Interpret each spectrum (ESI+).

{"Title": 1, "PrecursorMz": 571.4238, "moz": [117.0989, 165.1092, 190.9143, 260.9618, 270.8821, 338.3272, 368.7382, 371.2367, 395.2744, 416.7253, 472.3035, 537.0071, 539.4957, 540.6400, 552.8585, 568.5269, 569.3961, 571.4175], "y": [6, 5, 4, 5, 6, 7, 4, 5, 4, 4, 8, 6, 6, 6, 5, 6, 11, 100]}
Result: Tentative composition C30H60NaO8+. This ion alone may not settle the call. Observed at 8.0 min.

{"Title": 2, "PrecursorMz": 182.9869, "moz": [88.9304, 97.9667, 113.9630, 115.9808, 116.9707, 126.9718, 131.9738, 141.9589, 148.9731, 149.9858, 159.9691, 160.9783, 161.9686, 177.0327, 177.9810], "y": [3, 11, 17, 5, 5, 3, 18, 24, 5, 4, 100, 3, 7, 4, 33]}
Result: Likely inorganic or metal-containing ion. (p = 0.80). Observed at 10.0 min.

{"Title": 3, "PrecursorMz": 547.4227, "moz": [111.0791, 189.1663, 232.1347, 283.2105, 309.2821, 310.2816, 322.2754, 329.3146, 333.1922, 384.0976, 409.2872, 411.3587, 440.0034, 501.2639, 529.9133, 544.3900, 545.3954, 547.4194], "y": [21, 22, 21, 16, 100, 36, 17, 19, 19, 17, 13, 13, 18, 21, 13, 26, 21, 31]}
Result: Tentative composition C30H59O8+. This ion alone may not settle the call. Observed at 7.8 min.

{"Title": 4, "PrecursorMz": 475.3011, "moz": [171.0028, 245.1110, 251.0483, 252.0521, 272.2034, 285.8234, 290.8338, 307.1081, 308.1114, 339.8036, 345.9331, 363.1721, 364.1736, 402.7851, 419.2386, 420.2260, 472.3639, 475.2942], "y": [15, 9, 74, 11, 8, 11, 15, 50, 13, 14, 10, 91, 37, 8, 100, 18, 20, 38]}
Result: Tentative composition C28H44O4P+. (p = 0.59). Observed at 7.5 min.
Assigned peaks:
  475.2942: C28H44O4P+ (precursor)
  419.2386: C24H36O4P+ loss of C4H8
  363.1721: C20H28O4P+
  307.1081: C16H20O4P+
Candidates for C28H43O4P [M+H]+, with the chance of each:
  bis(2,4-ditert-butylphenyl) hydrogen phosphate, CC(C)(C)c1ccc(OP(=O)(O)Oc2ccc(C(C)(C)C)cc2C(C)(C)C)c(C(C)(C)C)c1 0.47
  not listed 0.53

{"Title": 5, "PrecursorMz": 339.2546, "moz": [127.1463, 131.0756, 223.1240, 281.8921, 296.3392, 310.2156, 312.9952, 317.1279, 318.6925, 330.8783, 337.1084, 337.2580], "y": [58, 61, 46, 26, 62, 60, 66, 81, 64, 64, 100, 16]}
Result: Composition C18H36NaO4+; not identified further. This ion alone may not settle the call. Some main peaks are unassigned, so the spectrum may be mixed. Observed at 6.8 min.

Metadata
Organism or sample type: Homo sapiens
Acquired on: maXis
Study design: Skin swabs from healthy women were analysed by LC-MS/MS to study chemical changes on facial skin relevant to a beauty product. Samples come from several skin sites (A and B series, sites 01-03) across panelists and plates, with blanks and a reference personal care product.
Sample: clinical group: healthy; material: facial skin swab; method: C18 reverse phase, ESI positive, maXis; extract: ethanol-water 1:1
Project: Shiseido skin samples
Tags: skin, beauty products
Accession: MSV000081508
